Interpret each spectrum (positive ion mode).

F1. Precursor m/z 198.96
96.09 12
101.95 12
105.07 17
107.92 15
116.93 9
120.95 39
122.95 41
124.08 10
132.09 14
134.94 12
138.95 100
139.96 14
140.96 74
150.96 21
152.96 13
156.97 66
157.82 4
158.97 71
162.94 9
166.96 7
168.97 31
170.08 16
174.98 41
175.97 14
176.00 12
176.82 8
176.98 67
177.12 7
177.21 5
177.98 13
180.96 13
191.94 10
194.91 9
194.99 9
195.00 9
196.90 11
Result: Likely inorganic or metal-containing ion. Retention 340 s.

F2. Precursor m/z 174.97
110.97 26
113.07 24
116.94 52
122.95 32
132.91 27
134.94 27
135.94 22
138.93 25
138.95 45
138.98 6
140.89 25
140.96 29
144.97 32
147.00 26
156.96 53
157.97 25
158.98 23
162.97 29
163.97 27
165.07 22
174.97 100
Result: Likely inorganic or metal-containing ion. Retention 340 s.

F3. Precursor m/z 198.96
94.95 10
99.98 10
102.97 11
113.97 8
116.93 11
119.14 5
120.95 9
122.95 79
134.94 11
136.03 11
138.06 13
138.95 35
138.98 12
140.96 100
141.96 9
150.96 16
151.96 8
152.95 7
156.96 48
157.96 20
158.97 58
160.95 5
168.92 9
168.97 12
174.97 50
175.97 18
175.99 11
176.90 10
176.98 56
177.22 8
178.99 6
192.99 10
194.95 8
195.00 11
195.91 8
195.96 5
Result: Likely inorganic or metal-containing ion. This scan alone may not settle the call. Retention 342 s.

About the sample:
Species: Homo sapiens
Instrument: maXis
Method: maXis qTOF, positive mode
Extract: ethyl acetate then methanol
Clinical group: cystic fibrosis
Material: sputum
Project: 4y longitudinal
Keywords: cystic fibrosis, sputum
Accession: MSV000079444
